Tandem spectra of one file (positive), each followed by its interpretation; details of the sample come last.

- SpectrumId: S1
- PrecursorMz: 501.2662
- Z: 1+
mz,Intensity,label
326.1727,4,
309.1441,11,C15H21N2O5+
267.1364,5,C14H15N6+
229.1549,100,C11H21N2O3+
185.1657,4,C10H21N2O+
167.0816,4,C8H11N2O2+
129.1021,23,C6H13N2O+
87.0554,39,C3H7N2O+
86.0966,40,C5H12N+
84.0810,12,C5H10N+
84.0446,6,C4H6NO+
72.0812,19,C4H10N+
70.0655,96,C4H8N+
END
Ion formula probably C21H37N6O8+. Estimated probability 0.57. Retention 118 s.

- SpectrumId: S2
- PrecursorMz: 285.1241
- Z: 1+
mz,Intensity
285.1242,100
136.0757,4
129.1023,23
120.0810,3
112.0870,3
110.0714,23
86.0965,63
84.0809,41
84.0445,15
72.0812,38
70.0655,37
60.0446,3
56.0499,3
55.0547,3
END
Formula candidates: C16H17N2O3+, score 0.19. Small ions: 136.0757 C8H10NO+, 129.1023 C6H13N2O+, 110.0714 C5H8N3+, 86.0965 C5H12N+, 84.0809 C5H10N+, 84.0445 C4H6NO+, 72.0812 C4H10N+, 70.0655 C4H8N+, 56.0499 C3H6N+. Often a marker: 110.0714 (histidine immonium), 86.0965 (leucine or isoleucine immonium), 84.0809 (lysine or pipecolate immonium); isomers are possible. Retention 121 s.

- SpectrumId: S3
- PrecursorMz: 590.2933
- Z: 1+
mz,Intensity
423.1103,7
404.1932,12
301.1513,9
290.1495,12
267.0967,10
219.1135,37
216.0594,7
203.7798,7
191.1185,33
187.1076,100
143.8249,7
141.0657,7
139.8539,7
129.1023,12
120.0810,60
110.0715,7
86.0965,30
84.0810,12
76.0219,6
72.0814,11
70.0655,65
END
Small ions: 141.0657 C6H9N2O2+, 129.1023 C6H13N2O+, 120.0810 C8H10N+, 110.0715 C5H8N3+, 86.0965 C5H12N+, 84.0810 C5H10N+, 72.0814 C4H10N+, 70.0655 C4H8N+. Often a marker: 120.0810 (phenylalanine immonium), 86.0965 (leucine or isoleucine immonium), 70.0655 (proline immonium); isomers are possible. Retention 122 s.

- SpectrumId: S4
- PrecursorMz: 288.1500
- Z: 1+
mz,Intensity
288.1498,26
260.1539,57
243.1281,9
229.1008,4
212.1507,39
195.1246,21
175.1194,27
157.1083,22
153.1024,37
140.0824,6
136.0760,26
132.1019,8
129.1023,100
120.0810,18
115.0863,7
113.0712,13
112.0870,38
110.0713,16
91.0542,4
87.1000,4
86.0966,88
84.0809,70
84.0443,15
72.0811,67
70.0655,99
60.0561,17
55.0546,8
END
Small ions: 157.1083 C6H13N4O+, 153.1024 C8H13N2O+, 129.1023 C6H13N2O+, 120.0810 C8H10N+, 115.0863 C5H11N2O+, 113.0712 C5H9N2O+, 112.0870 C5H10N3+, 110.0713 C5H8N3+, 86.0966 C5H12N+, 84.0809 C5H10N+, 84.0443 C4H6NO+, 72.0811 C4H10N+, 70.0655 C4H8N+, 55.0546 C4H7+. Often a marker: 120.0810 (phenylalanine immonium), 110.0713 (histidine immonium), 86.0966 (leucine or isoleucine immonium); isomers are possible. Retention 123 s.

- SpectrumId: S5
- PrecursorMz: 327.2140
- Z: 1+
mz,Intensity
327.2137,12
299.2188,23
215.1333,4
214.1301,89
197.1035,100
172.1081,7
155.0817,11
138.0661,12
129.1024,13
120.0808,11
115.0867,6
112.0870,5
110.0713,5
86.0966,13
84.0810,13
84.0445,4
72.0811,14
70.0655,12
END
Formula candidates: C14H27N6O3+, score 0.27. Losses from the precursor: CO to 299.2188. Small ions: 172.1081 C7H14N3O2+, 138.0661 C6H8N3O+, 129.1024 C6H13N2O+, 120.0808 C8H10N+, 115.0867 C5H11N2O+, 86.0966 C5H12N+, 84.0810 C5H10N+, 72.0811 C4H10N+, 70.0655 C4H8N+. Retention 126 s.

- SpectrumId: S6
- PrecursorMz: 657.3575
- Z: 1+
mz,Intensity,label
395.9300,6,
372.1883,6,
287.7576,6,
286.1760,8,C13H24N3O4+
259.1490,6,
258.1444,78,C11H20N3O4+
216.0983,19,C8H14N3O4+
197.1289,10,C10H17N2O2+
185.1285,30,C9H17N2O2+
171.0778,7,
169.1340,6,C9H17N2O+
169.0976,49,C8H13N2O2+
157.1342,33,C8H17N2O+
141.1023,29,C7H13N2O+
141.0668,7,C6H9N2O2+
129.1023,9,C6H13N2O+
124.0609,5,
110.0717,7,C5H8N3+
86.0963,44,C5H12N+
84.0807,6,C5H10N+
84.0445,8,C4H6NO+
82.0975,4,
72.0811,25,C4H10N+
70.0655,100,C4H8N+
66.9885,4,
56.0498,5,C3H6N+
50.9333,4,
END
Ion C28H49N8O10+, likely [M+H]+ of C28H48N8O10; structure open. Estimated probability 0.89. Retention 127 s.
Candidates for C28H48N8O10 [M+H]+, with the chance of each: CC(C)CC(NC(=O)C(C)N)C(=O)NC(C(=O)NC(CC(N)=O)C(=O)N1CCCC1C(=O)NC(C)C(=O)NC(C)C(=O)O)C(C)O (in silico) 17% | none of these 83%

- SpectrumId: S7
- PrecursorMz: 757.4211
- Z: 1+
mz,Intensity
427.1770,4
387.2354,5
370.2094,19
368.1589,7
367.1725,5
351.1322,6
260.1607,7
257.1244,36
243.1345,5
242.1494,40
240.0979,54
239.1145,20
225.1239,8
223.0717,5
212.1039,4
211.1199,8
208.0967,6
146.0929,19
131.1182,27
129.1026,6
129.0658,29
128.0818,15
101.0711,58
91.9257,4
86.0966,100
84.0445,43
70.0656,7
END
Small ions: 131.1182 C6H15N2O+, 129.1026 C6H13N2O+, 129.0658 C5H9N2O2+, 128.0818 C5H10N3O+, 101.0711 C4H9N2O+, 86.0966 C5H12N+, 84.0445 C4H6NO+, 70.0656 C4H8N+. Often a marker: 86.0966 (leucine or isoleucine immonium), 84.0445 (glutamate or glutamine fragment); isomers are possible. Retention 132 s.

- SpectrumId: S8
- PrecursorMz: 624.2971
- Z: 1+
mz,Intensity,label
624.2961,67,precursor
538.7608,6,
501.4795,7,
346.6721,7,
251.1496,8,
166.0614,10,C7H8N3O2+
136.0761,8,C8H10NO+
129.1022,49,C6H13N2O+
120.0811,7,C8H10N+
115.0865,9,C5H11N2O+
110.0713,83,C5H8N3+
101.0711,13,C4H9N2O+
86.0965,75,C5H12N+
85.0844,6,
84.0810,45,C5H10N+
84.0446,29,C4H6NO+
72.0811,45,C4H10N+
70.0655,100,C4H8N+
END
Ion formula probably C25H43N7NaO10+. This ion alone may not settle the call. Estimated probability 0.55. Retention 136 s.

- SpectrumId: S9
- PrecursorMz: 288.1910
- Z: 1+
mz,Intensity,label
271.1758,8,
229.1549,4,C11H21N2O3+ loss of C2H5NO
217.1550,13,C10H21N2O3+ loss of C3H5NO
175.1192,23,
157.1338,5,C8H17N2O+
157.1084,4,
146.1177,88,C7H16NO2+
143.0817,21,C6H11N2O2+
129.1022,17,C6H13N2O+
120.0807,9,C8H10N+
115.0867,40,C5H11N2O+
112.0871,7,C5H10N3+
110.0712,8,C5H8N3+
86.0965,100,C5H12N+
84.0810,22,C5H10N+
84.0446,6,C4H6NO+
72.0811,23,C4H10N+
70.0655,48,C4H8N+
60.0561,11,
END
Ion C13H26N3O4+, likely [M+H]+ of C13H25N3O4; structure open. This scan alone may not settle the call. Estimated probability 0.77. Retention 138 s.

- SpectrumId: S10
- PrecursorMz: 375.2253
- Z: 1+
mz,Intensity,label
357.2144,14,C16H29N4O5+ loss of H2O
258.1602,14,C15H20N3O+
241.1332,7,C15H17N2O+
213.0879,5,C9H13N2O4+
212.1032,17,C9H14N3O3+
185.1652,6,C10H21N2O+
185.0920,12,C8H13N2O3+
184.1082,27,C8H14N3O2+
170.0604,7,C11H8NO+
167.0817,5,C8H11N2O2+
162.0763,6,C6H12NO4+
159.0920,12,C10H11N2+
146.1177,49,C7H16NO2+
140.0708,18,C7H10NO2+
136.0759,8,C8H10NO+
130.0650,6,C9H8N+
129.1023,38,C6H13N2O+
120.0809,15,C8H10N+
110.0714,17,C5H8N3+
102.0550,5,C4H8NO2+
101.0711,8,C4H9N2O+
86.0966,100,C5H12N+
84.0809,32,C5H10N+
84.0446,22,C4H6NO+
83.0605,13,C4H7N2+
74.0603,8,C3H8NO+
72.0811,34,C4H10N+
70.0655,38,C4H8N+
END
Ion C16H31N4O6+, likely [M+H]+ of C16H30N4O6; structure open. This scan alone may not settle the call. Estimated probability 0.80. Retention 138 s.

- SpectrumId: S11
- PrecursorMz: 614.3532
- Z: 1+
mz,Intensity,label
274.1393,10,C11H20N3O5+
242.1515,4,
197.1286,7,C10H17N2O2+
187.1075,28,C8H15N2O3+
185.1284,8,C9H17N2O2+
185.0920,9,C8H13N2O3+
169.0978,10,C8H13N2O2+
157.1335,8,C8H17N2O+
157.0973,11,C7H13N2O2+
141.1024,11,C7H13N2O+
129.1023,36,C6H13N2O+
115.0865,8,C5H11N2O+
112.0870,6,C5H10N3+
110.0711,13,C5H8N3+
101.0710,8,C4H9N2O+
86.0965,44,C5H12N+
84.0810,26,C5H10N+
84.0445,18,C4H6NO+
72.0811,24,C4H10N+
70.0655,100,C4H8N+
60.0448,6,C2H6NO+
END
Ion formula probably C27H48N7O9+. Estimated probability 0.86. Retention 140 s.

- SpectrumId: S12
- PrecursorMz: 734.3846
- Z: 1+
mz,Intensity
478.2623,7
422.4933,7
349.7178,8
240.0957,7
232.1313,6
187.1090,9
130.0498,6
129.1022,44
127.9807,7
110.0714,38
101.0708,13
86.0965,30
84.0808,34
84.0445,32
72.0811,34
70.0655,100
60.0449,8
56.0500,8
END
Small ions: 130.0498 C5H8NO3+, 129.1022 C6H13N2O+, 110.0714 C5H8N3+, 101.0708 C4H9N2O+, 86.0965 C5H12N+, 84.0808 C5H10N+, 84.0445 C4H6NO+, 72.0811 C4H10N+, 70.0655 C4H8N+, 60.0449 C2H6NO+, 56.0500 C3H6N+. Often a marker: 110.0714 (histidine immonium), 86.0965 (leucine or isoleucine immonium), 84.0808 (lysine or pipecolate immonium); isomers are possible. Retention 144 s.

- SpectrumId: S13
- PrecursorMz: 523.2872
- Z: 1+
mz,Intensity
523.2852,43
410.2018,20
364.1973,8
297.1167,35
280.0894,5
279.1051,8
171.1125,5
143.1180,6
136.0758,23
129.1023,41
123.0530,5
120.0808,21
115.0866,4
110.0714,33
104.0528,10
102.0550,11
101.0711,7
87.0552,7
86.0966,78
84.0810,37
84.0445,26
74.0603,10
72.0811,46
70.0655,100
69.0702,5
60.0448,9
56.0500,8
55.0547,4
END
Formula candidates: C24H39N6O7+, score 0.22. Small ions: 143.1180 C7H15N2O+, 136.0758 C8H10NO+, 129.1023 C6H13N2O+, 120.0808 C8H10N+, 110.0714 C5H8N3+, 102.0550 C4H8NO2+, 101.0711 C4H9N2O+, 87.0552 C3H7N2O+, 86.0966 C5H12N+, 84.0810 C5H10N+, 84.0445 C4H6NO+, 74.0603 C3H8NO+, 72.0811 C4H10N+, 70.0655 C4H8N+, 69.0702 C5H9+, 60.0448 C2H6NO+, 56.0500 C3H6N+. Often a marker: 136.0758 (tyrosine immonium), 120.0808 (phenylalanine immonium), 110.0714 (histidine immonium); isomers are possible. Retention 154 s.

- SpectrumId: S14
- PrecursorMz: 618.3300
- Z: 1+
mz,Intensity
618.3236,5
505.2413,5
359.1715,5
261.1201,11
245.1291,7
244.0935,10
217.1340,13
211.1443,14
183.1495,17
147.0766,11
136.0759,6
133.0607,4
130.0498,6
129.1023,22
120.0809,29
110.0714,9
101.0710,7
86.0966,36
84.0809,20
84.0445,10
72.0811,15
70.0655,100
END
Small ions: 147.0766 C5H11N2O3+, 136.0759 C8H10NO+, 130.0498 C5H8NO3+, 129.1023 C6H13N2O+, 120.0809 C8H10N+, 110.0714 C5H8N3+, 101.0710 C4H9N2O+, 86.0966 C5H12N+, 84.0809 C5H10N+, 84.0445 C4H6NO+, 72.0811 C4H10N+, 70.0655 C4H8N+. Often a marker: 120.0809 (phenylalanine immonium), 86.0966 (leucine or isoleucine immonium), 84.0809 (lysine or pipecolate immonium); isomers are possible. Retention 160 s.

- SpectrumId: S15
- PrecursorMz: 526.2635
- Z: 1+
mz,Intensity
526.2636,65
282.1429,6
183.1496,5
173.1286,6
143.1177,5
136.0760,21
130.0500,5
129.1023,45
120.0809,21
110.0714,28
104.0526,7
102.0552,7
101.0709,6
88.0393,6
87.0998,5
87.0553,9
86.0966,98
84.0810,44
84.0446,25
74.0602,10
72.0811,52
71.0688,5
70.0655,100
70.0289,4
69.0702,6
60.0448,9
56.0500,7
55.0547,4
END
Small ions: 173.1286 C8H17N2O2+, 136.0760 C8H10NO+, 129.1023 C6H13N2O+, 120.0809 C8H10N+, 110.0714 C5H8N3+, 102.0552 C4H8NO2+, 101.0709 C4H9N2O+, 88.0393 C3H6NO2+, 87.0553 C3H7N2O+, 86.0966 C5H12N+, 84.0810 C5H10N+, 84.0446 C4H6NO+, 74.0602 C3H8NO+, 72.0811 C4H10N+, 70.0655 C4H8N+, 69.0702 C5H9+, 60.0448 C2H6NO+, 56.0500 C3H6N+. Often a marker: 136.0760 (tyrosine immonium), 120.0809 (phenylalanine immonium), 110.0714 (histidine immonium); isomers are possible. Retention 161 s.

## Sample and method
Organism: Mus musculus
Mass spectrometer: Q Exactive
Study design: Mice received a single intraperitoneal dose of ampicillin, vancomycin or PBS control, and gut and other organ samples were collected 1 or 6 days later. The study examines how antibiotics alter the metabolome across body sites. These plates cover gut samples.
Extract: methanol-water (1:1)
Method: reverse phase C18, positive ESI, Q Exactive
Material: stomach
Project: ABX 3D Mouse Plates 1-16
Keywords: 3DMouse
